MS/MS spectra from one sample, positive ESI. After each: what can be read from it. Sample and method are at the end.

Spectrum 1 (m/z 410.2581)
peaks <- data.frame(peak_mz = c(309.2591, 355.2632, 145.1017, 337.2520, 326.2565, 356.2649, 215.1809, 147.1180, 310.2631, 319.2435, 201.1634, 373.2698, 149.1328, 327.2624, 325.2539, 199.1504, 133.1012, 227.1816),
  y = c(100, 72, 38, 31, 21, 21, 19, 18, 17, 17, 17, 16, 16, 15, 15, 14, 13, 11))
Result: By mass alone: 149.1328 C11H17+, 145.1017 C11H13+, 133.1012 C10H13+. Retention 6.1 min.

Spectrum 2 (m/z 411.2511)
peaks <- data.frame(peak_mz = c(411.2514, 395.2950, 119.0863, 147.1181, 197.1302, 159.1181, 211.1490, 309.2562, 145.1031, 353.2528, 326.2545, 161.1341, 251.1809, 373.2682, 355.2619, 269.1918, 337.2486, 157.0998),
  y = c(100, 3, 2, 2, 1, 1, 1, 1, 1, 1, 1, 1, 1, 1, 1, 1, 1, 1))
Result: Composition C24H36NaO4+; not identified further. Retention 6.2 min.
Fragment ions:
  119.0863: C9H11+
  147.1181: C11H15+
  159.1181: C12H15+
  211.1490: C16H19+
  251.1809: C19H23+
  269.1918: C19H25O+
  355.2619: C22H36NaO2+ (C2O2 lost)
  411.2514: precursor

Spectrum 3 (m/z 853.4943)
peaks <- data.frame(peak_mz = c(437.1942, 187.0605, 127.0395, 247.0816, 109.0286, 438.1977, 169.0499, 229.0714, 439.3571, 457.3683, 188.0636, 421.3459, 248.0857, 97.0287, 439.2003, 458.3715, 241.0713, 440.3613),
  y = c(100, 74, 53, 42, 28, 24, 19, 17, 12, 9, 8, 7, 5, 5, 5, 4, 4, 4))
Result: C45H73O15+; most likely C45H72O15 as [M+H]+. No structure assigned. Retention 6.2 min.
Fragment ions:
  97.0287: C5H5O2+
  109.0286: C6H5O2+
  127.0395: C6H7O3+
  169.0499: C8H9O4+
  187.0605: C8H11O5+
  229.0714: C10H13O6+
  247.0816: C10H15O7+
  421.3459: C30H45O+
  439.3571: C30H47O2+
  457.3683: C30H49O3+

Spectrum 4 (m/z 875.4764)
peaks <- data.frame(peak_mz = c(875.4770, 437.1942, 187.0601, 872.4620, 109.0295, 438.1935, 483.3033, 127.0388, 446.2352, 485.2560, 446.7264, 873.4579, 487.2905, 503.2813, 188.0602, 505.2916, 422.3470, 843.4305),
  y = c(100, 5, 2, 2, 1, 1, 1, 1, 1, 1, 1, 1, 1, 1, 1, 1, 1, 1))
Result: C45H72NaO15+; most likely C45H72O15 as [M+Na]+. No structure assigned. This ion alone may not settle the call. Retention 6.2 min.
Fragment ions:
  109.0295: C6H5O2+
  127.0388: C6H7O3+
  187.0601: C8H11O5+
  437.1942: C24H30NaO6+
  485.2560: C28H37O7+
  875.4770: precursor

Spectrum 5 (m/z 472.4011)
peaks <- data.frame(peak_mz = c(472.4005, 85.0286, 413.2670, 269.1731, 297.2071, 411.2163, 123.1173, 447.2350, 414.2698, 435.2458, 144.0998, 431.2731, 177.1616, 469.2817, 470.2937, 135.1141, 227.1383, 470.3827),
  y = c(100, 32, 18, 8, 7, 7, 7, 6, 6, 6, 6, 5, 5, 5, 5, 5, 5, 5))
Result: Tentative composition C27H54NO5+. This scan alone may not settle the call. Retention 6.2 min.

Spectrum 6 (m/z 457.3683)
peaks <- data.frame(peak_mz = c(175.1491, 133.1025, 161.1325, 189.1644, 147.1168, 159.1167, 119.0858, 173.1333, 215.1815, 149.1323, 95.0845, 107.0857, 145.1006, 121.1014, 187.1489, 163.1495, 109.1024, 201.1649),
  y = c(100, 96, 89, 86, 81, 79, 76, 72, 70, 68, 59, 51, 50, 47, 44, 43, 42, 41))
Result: C30H49O3+; most likely C30H48O3 as [M+H]+. No structure assigned. Likely class: Prenol lipids. Retention 6.3 min.
Fragment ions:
  107.0857: C8H11+
  109.1024: C8H13+
  119.0858: C9H11+
  121.1014: C9H13+
  133.1025: C10H13+
  147.1168: C11H15+
  149.1323: C11H17+
  159.1167: C12H15+
  161.1325: C12H17+
  163.1495: C12H19+
  173.1333: C13H17+
  175.1491: C13H19+
  187.1489: C14H19+
  189.1644: C14H21+
  201.1649: C15H21+

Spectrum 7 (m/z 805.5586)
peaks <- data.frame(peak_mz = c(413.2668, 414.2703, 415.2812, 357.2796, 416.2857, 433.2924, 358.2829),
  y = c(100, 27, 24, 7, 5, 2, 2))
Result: [M+Na]+ of C48H78O8; a weak lead is CC(CCC(=O)O)C1CCC2C3C(O)CC4CC(OC(=O)CCC(C)C5CCC6C7C(O)CC8CC(O)CCC8(C)C7CC(O)C56C)CCC4(C)C3CCC12C or something close to it. This ion alone may not settle the call. Retention 6.4 min.
Fragment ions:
  357.2796: C24H37O2+
  413.2668: C24H38NaO4+

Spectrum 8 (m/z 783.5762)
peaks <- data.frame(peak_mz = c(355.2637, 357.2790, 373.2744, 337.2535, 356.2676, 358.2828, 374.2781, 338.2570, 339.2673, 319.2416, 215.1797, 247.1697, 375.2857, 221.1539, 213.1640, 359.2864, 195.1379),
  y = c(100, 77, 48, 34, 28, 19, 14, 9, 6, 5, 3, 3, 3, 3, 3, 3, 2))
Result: [M+H]+ of C48H78O8; a weak lead is CC(CCC(=O)O)C1CCC2C3C(O)CC4CC(OC(=O)CCC(C)C5CCC6C7C(O)CC8CC(O)CCC8(C)C7CC(O)C56C)CCC4(C)C3CCC12C or something close to it. Retention 6.4 min.
Fragment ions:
  319.2416: C24H31+
  337.2535: C24H33O+
  355.2637: C24H35O2+
  357.2790: C24H37O2+
  373.2744: C24H37O3+
Ranked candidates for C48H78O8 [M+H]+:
  0.38 CC(CCC(=O)O)C1CCC2C3C(O)CC4CC(OC(=O)CCC(C)C5CCC6C7C(O)CC8CC(O)CCC8(C)C7CC(O)C56C)CCC4(C)C3CCC12C
  0.10 CC(CCC(=O)OC1CCC2(C)C(C1)CC(O)C1C2CC(O)C2(C)C(C(C)CCC(=O)O)CCC12)C1CCC2C3CCC4CC(O)CCC4(C)C3CC(O)C12C
  0.07 CC(CCC(=O)OC1CCC2(C)C(C1)CC(O)C1C2CC(O)C2(C)C(C(C)CCC(=O)O)CCC12)C1CCC2C3C(O)CC4CC(O)CCC4(C)C3CCC12C
  0.45 other

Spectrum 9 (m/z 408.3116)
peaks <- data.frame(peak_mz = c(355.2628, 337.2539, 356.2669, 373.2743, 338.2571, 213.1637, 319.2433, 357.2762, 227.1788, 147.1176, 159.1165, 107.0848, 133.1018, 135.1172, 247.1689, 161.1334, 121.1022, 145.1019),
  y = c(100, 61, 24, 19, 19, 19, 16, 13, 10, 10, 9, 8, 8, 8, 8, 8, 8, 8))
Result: [M+NH4]+ of C24H38O4; a weak lead is 7alpha-hydroxy-3-oxo-5beta-cholan-24-oate, CC(CCC(=O)O)C1CCC2C3C(O)CC4CC(=O)CCC4(C)C3CCC12C or something close to it. Likely class: Steroids and steroid derivatives. Retention 6.4 min.
Fragment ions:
  121.1022: C9H13+
  133.1018: C10H13+
  135.1172: C10H15+
  145.1019: C11H13+
  147.1176: C11H15+
  159.1165: C12H15+
  161.1334: C12H17+
  213.1637: C16H21+
  247.1689: C16H23O2+
  319.2433: C24H31+ (H11NO4 lost)
  337.2539: C24H33O+ (H9NO3 lost)
  355.2628: C24H35O2+ (2 H2O + NH3 lost)
  373.2743: C24H37O3+ (H2O + NH3 lost)
Ranked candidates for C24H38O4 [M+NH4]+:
  0.41 7alpha-hydroxy-3-oxo-5beta-cholan-24-oate, CC(CCC(=O)O)C1CCC2C3C(O)CC4CC(=O)CCC4(C)C3CCC12C
  0.24 12alpha-hydroxy-3-oxo-5beta-cholan-24-oate, CC(CCC(=O)O)C1CCC2C3CCC4CC(=O)CCC4(C)C3CC(O)C12C
  0.06 3beta-Hydroxy-11-oxo-5beta-cholan-24-oic Acid, CC(CCC(=O)O)C1CCC2C3CCC4CC(O)CCC4(C)C3C(=O)CC12C
  0.05 CC(CCC(=O)O)C1CCC2C3CC(=O)C4CC(O)CCC4(C)C3CCC12C
  0.24 other

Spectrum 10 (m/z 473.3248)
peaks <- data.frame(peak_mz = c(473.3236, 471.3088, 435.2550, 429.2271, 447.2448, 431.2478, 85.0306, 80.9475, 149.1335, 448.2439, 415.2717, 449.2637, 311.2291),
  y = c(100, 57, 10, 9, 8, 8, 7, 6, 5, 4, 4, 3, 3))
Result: Composition C27H46NaO5+; not identified further. This scan alone may not settle the call. Retention 6.5 min.

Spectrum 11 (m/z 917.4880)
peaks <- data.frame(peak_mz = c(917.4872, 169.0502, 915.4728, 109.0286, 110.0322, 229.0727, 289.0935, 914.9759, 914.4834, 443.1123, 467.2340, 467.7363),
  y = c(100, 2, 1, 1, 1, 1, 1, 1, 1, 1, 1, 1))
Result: Tentative composition C47H74NaO16+. This scan alone may not settle the call. Retention 6.6 min.

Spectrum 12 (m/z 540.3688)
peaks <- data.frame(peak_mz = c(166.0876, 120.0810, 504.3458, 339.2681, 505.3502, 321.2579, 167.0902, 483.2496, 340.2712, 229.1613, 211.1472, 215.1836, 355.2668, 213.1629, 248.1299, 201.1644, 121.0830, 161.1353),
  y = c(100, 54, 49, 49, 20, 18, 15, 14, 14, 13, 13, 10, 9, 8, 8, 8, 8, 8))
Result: Likely Phe-DCA, CC(CCC(=O)NC(Cc1ccccc1)C(=O)O)C1CCC2C3CCC4CC(O)CCC4(C)C3CC(O)C12C or a close isomer (C33H49NO5, [M+H]+). Likely class: Steroids and steroid derivatives. This scan alone may not settle the call. Retention 6.7 min.
Fragment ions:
  120.0810: C8H10N+
  166.0876: C9H12NO2+
  201.1644: C15H21+
  248.1299: C14H18NO3+
  321.2579: C24H33+
  339.2681: C24H35O+
Ranked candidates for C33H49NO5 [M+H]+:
  0.33 Phe-DCA, CC(CCC(=O)NC(Cc1ccccc1)C(=O)O)C1CCC2C3CCC4CC(O)CCC4(C)C3CC(O)C12C
  0.08 Phenylalanine conjugated chenodeoxycholic acid, CC(CCC(=O)NC(Cc1ccccc1)C(=O)O)C1CCC2C3C(O)CC4CC(O)CCC4(C)C3CCC12C
  0.59 other

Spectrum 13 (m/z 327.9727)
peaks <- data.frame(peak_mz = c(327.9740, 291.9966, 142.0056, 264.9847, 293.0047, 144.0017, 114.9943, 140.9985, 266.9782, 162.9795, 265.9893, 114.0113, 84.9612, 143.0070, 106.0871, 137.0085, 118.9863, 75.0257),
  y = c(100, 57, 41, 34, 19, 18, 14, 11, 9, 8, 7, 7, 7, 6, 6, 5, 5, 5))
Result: C9H6Cl2F6NO+; most likely C9H5Cl2F6NO as [M+H]+. No structure assigned. Retention 6.8 min.
Fragment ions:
  84.9612: CH3Cl2+
  114.9943: C5H4ClO+
  142.0056: C6H5ClNO+
  264.9847: C8H4ClF6O+ (CH2ClN lost)
  291.9966: C9H5ClF6NO+ (HCl lost)
  293.0047: C9H6ClF6NO+•
  327.9740: precursor
Ranked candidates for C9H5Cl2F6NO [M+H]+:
  0.48 2,5-dichloro-4-(1,1,2,3,3,3-hexafluoropropoxy)aniline, Nc1cc(Cl)c(OC(F)(F)C(F)C(F)(F)F)cc1Cl
  0.03 Nc1c(Cl)cc(OC(F)(F)C(F)C(F)(F)F)cc1Cl (in silico)
  0.49 other

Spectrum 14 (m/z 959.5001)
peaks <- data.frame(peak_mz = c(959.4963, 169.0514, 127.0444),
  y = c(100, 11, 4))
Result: Composition C49H76NaO17+; not identified further. This ion alone may not settle the call. Retention 6.8 min.

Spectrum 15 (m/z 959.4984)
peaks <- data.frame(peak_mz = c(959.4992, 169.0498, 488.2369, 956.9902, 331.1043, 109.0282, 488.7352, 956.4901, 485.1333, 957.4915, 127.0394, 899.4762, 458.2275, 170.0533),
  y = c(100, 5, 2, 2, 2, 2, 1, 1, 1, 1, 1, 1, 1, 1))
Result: C49H76NaO17+; most likely C49H76O17 as [M+Na]+. No structure assigned. Likely class: Prenol lipids. This ion alone may not settle the call. Retention 7.0 min.
Fragment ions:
  109.0282: C6H5O2+
  127.0394: C6H7O3+
  169.0498: C8H9O4+
  331.1043: C14H19O9+
  458.2275: C24H35NaO7+•
  488.2369: C34H32O3+•
  899.4762: C47H72NaO15+ (C2H4O2 lost)
  959.4992: precursor

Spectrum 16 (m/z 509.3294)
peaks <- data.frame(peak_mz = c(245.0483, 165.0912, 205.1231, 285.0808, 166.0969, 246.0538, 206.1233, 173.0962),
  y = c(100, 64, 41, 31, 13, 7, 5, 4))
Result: C29H49O5S+; most likely C29H48O5S as [M+H]+. No structure assigned. Retention 7.0 min.
Fragment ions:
  165.0912: C10H13O2+
  205.1231: C13H17O2+
  245.0483: C10H13O5S+
  285.0808: C13H17O5S+
Ranked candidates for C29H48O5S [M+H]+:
  0.10 Cc1c(C)c2c(c(C)c1OS(=O)(=O)O)CCC(C)(C=CCC(C)CCCC(C)CCCC(C)C)O2 (in silico)
  0.90 other

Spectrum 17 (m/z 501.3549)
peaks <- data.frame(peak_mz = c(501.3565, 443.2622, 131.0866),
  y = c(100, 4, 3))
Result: Tentative composition C29H50NaO5+. This scan alone may not settle the call. Retention 7.0 min.

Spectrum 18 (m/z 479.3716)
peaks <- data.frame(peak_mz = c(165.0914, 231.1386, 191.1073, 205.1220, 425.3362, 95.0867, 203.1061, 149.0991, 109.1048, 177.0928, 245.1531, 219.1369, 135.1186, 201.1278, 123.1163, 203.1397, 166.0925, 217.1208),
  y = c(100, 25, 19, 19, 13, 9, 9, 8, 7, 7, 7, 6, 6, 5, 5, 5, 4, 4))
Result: Tentative composition C29H51O5+. This ion alone may not settle the call. Retention 7.1 min.
Fragment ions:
  95.0867: C7H11+
  123.1163: C9H15+
  165.0914: C10H13O2+
  191.1073: C12H15O2+
  201.1278: C14H17O+
  205.1220: C13H17O2+
  231.1386: C15H19O2+

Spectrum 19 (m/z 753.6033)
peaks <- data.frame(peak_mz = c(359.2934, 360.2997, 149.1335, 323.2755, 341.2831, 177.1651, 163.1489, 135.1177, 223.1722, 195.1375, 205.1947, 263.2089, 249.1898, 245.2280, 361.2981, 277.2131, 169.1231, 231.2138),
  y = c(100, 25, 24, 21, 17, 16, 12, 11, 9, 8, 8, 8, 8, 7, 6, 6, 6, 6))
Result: Tentative composition C48H81O6+. This ion alone may not settle the call. Retention 7.3 min.

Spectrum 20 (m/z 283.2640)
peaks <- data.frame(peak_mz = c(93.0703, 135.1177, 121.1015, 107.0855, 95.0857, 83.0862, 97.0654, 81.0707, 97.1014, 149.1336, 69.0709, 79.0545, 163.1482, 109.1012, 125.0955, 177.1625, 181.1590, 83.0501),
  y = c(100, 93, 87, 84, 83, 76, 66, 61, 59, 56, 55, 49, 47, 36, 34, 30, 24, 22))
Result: C18H35O2+; most likely C18H34O2 as [M+H]+. No structure assigned. Likely class: Fatty Acyls. Retention 7.5 min.
Fragment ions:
  69.0709: C5H9+
  79.0545: C6H7+
  81.0707: C6H9+
  83.0501: C5H7O+
  83.0862: C6H11+
  93.0703: C7H9+
  95.0857: C7H11+
  97.0654: C6H9O+
  97.1014: C7H13+
  107.0855: C8H11+
  109.1012: C8H13+
  121.1015: C9H13+
  125.0955: C8H13O+
  135.1177: C10H15+
  149.1336: C11H17+
  181.1590: C12H21O+

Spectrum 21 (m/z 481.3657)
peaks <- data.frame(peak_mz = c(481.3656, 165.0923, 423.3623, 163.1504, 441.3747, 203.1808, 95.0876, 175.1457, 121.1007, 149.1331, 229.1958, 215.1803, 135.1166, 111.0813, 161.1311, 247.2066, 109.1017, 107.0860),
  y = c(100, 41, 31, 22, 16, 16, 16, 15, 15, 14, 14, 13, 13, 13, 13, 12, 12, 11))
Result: C30H50NaO3+; most likely C30H50O3 as [M+Na]+. No structure assigned. This scan alone may not settle the call. Retention 7.6 min.
Fragment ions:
  107.0860: C8H11+
  109.1017: C8H13+
  111.0813: C7H11O+
  121.1007: C9H13+
  135.1166: C10H15+
  149.1331: C11H17+
  165.0923: C10H13O2+
  203.1808: C15H23+
  215.1803: C16H23+
  229.1958: C17H25+
  247.2066: C17H27O+
  441.3747: C30H49O2+ (HNaO lost)
  481.3656: precursor

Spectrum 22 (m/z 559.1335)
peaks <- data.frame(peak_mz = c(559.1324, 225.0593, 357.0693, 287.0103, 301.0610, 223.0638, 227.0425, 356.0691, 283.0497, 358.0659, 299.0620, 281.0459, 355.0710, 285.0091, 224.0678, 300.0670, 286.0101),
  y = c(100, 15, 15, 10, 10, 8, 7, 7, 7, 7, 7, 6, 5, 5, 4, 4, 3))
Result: Likely siloxane background ion. This scan alone may not settle the call. Retention 8.7 min.

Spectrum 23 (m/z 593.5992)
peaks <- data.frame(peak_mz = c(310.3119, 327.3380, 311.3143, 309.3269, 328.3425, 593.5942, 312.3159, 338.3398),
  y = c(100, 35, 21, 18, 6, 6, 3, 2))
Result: Likely CCCCCCCCCCCCCCCCCC(=O)NCCNC(=O)CCCCCCCCCCCCCCCCC or a close isomer (C38H76N2O2, [M+H]+). Likely class: Fatty Acyls. Retention 9.5 min.
Fragment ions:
  309.3269: C20H41N2+
  310.3119: C20H40NO+
  327.3380: C20H43N2O+
  593.5942: precursor
Ranked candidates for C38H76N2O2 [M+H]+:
  0.75 CCCCCCCCCCCCCCCCCC(=O)NCCNC(=O)CCCCCCCCCCCCCCCCC
  0.25 other

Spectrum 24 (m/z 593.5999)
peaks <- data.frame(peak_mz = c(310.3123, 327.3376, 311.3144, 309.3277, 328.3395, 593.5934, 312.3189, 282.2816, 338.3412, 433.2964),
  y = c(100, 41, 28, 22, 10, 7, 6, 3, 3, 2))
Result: Likely CCCCCCCCCCCCCCCCCC(=O)NCCNC(=O)CCCCCCCCCCCCCCCCC or a close isomer (C38H76N2O2, [M+H]+). Likely class: Fatty Acyls. Retention 9.9 min.
Fragment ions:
  309.3277: C20H41N2+
  310.3123: C20H40NO+
  327.3376: C20H43N2O+
  593.5934: precursor
Ranked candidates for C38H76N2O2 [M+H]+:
  0.75 CCCCCCCCCCCCCCCCCC(=O)NCCNC(=O)CCCCCCCCCCCCCCCCC
  0.25 other

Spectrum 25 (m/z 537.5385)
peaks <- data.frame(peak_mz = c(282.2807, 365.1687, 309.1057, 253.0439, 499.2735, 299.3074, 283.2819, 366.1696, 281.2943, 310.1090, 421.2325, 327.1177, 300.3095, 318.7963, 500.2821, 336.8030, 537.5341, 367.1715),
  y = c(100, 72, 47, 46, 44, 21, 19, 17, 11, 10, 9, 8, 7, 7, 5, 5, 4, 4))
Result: Likely N-[2-(hexadecanoylamino)ethyl]hexadecanamide, CCCCCCCCCCCCCCCC(=O)NCCNC(=O)CCCCCCCCCCCCCCC or a close isomer (C34H68N2O2, [M+H]+). Much of the strong signal is not assigned to this ion. Retention 10.0 min.

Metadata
Sample origin: Acinonyx jubatus
MS platform: maXis
Material: feces
Health: healthy
Method: C18 positive ESI maXis
Treatment: diet change to new meat diet
Time: Day 10
Dataset: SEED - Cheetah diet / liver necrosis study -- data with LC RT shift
